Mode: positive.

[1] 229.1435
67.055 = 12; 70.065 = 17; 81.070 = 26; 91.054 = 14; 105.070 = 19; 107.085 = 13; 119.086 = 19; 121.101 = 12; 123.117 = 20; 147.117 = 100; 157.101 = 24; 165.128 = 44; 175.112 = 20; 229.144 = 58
Precursor loses 3 H2O to 175.112, CH2O2 + H2O to 165.128. By mass alone: 165.128 C11H17O+, 123.117 C9H15+, 121.101 C9H13+, 107.085 C8H11+, 81.070 C6H9+, 70.065 C4H8N+, 67.055 C5H7+. Observed at 3.3 min.

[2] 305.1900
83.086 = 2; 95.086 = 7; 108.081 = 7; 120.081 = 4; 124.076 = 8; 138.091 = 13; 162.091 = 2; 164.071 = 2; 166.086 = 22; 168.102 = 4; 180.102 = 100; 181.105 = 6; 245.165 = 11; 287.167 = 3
By mass alone: 95.086 C7H11+. Observed at 3.3 min.

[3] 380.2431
70.065 = 2 <C4H8N+>; 72.081 = 2 <C4H10N+>; 84.081 = 9 <C5H10N+>; 86.096 = 2 <C5H12N+>; 91.054 = 2 <C7H7+>; 95.086 = 2 <C7H11+>; 107.085 = 2 <C8H11+>; 116.071 = 2 <C5H10NO2+>; 130.086 = 2 <C6H12NO2+>; 152.057 = 2; 318.207 = 2 <C19H28NO3+>; 362.198 = 2; 363.178 = 2; 380.244 = 100 <C21H34NO5+ precursor>
Ion formula probably C21H34NO5+. Confidence 0.57. Observed at 3.3 min.

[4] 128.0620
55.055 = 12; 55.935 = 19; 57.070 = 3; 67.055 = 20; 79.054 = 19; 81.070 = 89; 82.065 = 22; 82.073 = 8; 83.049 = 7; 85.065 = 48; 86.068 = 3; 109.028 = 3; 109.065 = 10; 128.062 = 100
By mass alone: 67.055 C5H7+. Observed at 3.4 min.

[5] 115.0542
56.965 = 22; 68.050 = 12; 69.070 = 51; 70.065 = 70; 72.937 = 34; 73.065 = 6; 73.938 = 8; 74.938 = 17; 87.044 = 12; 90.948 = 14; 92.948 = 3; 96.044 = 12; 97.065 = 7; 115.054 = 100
Unassigned. Observed at 3.4 min.

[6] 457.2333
70.066 = 7 <C4H8N+>; 84.081 = 23 <C5H10N+>; 98.060 = 5 <C5H8NO+>; 107.049 = 29 <C7H7O+>; 116.070 = 4; 125.107 = 21 <C7H13N2+>; 126.091 = 60 <C7H12NO+>; 130.086 = 19 <C6H12NO2+>; 143.118 = 22 <C7H15N2O+>; 144.102 = 68 <C7H14NO2+>; 206.117 = 100 <C12H16NO2+>; 291.170 = 40 <C16H23N2O3+>; 292.152 = 15; 309.180 = 52 <C16H25N2O4+>
Ion formula probably C25H33N2O6+. Confidence 0.50. Observed at 3.4 min.
Candidates for C25H32N2O6 [M+H]+, with the chance of each: O=C(O)CCCN(CCCNC(=O)CCc1ccc(O)cc1)C(=O)CCc1ccc(O)cc1 (in silico) 12%; other 88%

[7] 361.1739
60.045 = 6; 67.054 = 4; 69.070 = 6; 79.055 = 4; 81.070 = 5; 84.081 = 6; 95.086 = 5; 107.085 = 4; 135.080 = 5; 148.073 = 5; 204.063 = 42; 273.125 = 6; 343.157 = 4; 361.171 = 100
By mass alone: 135.080 C9H11O+, 107.085 C8H11+, 95.086 C7H11+, 84.081 C5H10N+, 81.070 C6H9+, 79.055 C6H7+, 69.070 C5H9+, 67.054 C5H7+, 60.045 C2H6NO+. Observed at 3.4 min.

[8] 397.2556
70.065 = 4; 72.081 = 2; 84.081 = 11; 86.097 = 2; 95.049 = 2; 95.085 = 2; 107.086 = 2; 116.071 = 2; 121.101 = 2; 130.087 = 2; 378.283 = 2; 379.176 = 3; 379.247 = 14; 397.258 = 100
By mass alone: 130.087 C6H12NO2+, 121.101 C9H13+, 116.071 C5H10NO2+, 107.086 C8H11+, 95.085 C7H11+, 95.049 C6H7O+, 86.097 C5H12N+, 84.081 C5H10N+, 72.081 C4H10N+, 70.065 C4H8N+. Observed at 3.4 min.

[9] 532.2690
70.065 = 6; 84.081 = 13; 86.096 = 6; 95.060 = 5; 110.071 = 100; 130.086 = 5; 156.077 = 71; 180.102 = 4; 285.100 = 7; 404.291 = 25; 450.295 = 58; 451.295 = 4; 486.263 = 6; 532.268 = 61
By mass alone: 156.077 C6H10N3O2+, 110.071 C5H8N3+, 86.096 C5H12N+, 84.081 C5H10N+, 70.065 C4H8N+. Ranked ion formulas (unconfirmed): C24H42N3O8S+ (score 0.35, explains 94%). Observed at 3.4 min.

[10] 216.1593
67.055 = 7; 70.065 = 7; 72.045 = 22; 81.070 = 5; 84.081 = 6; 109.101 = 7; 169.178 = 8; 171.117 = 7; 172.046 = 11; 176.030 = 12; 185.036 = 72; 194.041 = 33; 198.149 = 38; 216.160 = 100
Ion formula probably C11H22NO3+. Observed at 3.4 min.

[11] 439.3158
70.065 = 2; 84.081 = 31 <C5H10N+>; 85.065 = 1; 86.097 = 3 <C5H12N+>; 130.086 = 12 <C6H12NO2+>; 138.128 = 5 <C9H16N+>; 292.227 = 30 <C18H30NO2+>; 292.260 = 1; 293.231 = 3; 310.237 = 47 <C18H32NO3+>; 311.241 = 4; 394.296 = 21 <C23H40NO4+>; 395.299 = 2; 439.317 = 100 <C24H43N2O5+ precursor>
Ion formula probably C24H43N2O5+. A better scan would help confirm this. Confidence 0.73. Observed at 3.4 min.

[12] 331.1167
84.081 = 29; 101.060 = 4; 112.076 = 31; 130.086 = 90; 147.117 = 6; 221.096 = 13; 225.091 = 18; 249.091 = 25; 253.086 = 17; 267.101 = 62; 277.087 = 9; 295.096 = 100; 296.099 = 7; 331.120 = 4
Precursor loses 2 H2O to 295.096, CH2O2 + H2O to 267.101. By mass alone: 147.117 C11H15+, 130.086 C6H12NO2+, 112.076 C6H10NO+, 84.081 C5H10N+. Observed at 3.4 min.

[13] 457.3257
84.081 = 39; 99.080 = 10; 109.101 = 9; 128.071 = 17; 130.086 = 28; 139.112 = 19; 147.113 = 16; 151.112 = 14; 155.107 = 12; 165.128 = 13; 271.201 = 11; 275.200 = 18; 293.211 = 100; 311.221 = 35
Ranked ion formulas (unconfirmed): C24H45N2O6+ (score 0.76, explains 91%). If right, neutral C24H44N2O6, [M+H]+. If C24H45N2O6+: fragments: 311.221 C18H31O4+, 293.211 C18H29O3+, 271.201 C14H27N2O3+, 165.128 C11H17O+, 155.107 C9H15O2+, 151.112 C10H15O+, 147.113 C6H15N2O2+, 139.112 C9H15O+, 130.086 C6H12NO2+, 128.071 C6H10NO2+, 109.101 C8H13+, 99.080 C6H11O+, 84.081 C5H10N+. Observed at 3.4 min.

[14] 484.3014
84.081 = 6 <C5H10N+>; 95.060 = 6 <C5H7N2+>; 110.071 = 57 <C5H8N3+>; 156.077 = 38 <C6H10N3O2+>; 183.113 = 52 <C9H15N2O2+>; 184.118 = 8; 209.165 = 14 <C12H21N2O+>; 240.183 = 84; 241.187 = 21; 360.179 = 9; 438.298 = 9 <C23H40N3O5+>; 465.300 = 7; 466.297 = 5; 484.304 = 100 <C24H42N3O7+ precursor>
Ion C24H42N3O7+, likely [M+H]+ of C24H41N3O7; structure open. Likely class: Carboxylic acids and derivatives. A better scan would help confirm this. Confidence 0.77. Observed at 3.4 min.

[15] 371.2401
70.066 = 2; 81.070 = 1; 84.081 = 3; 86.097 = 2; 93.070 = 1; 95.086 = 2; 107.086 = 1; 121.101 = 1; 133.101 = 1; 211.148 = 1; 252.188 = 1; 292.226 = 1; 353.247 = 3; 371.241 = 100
By mass alone: 133.101 C10H13+, 121.101 C9H13+, 107.086 C8H11+, 95.086 C7H11+, 93.070 C7H9+, 86.097 C5H12N+, 84.081 C5H10N+, 81.070 C6H9+, 70.066 C4H8N+. Observed at 3.4 min.

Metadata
Organism: Mus musculus
Acquired on: Q Exactive
Study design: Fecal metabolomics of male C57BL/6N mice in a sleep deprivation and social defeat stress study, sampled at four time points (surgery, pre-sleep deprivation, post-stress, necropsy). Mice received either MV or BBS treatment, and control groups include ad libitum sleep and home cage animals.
Latitude and longitude as deposited: 42.06 N, 87.67 W
Treatment: MV
Time: pre sleep deprivation
Method: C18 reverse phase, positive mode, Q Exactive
Extract: methanol-water (1:1)
Sleep: sleep deprivation
Strain: C57BL/6N
Material: stool
Study: ONR Primary - Stool
Accession: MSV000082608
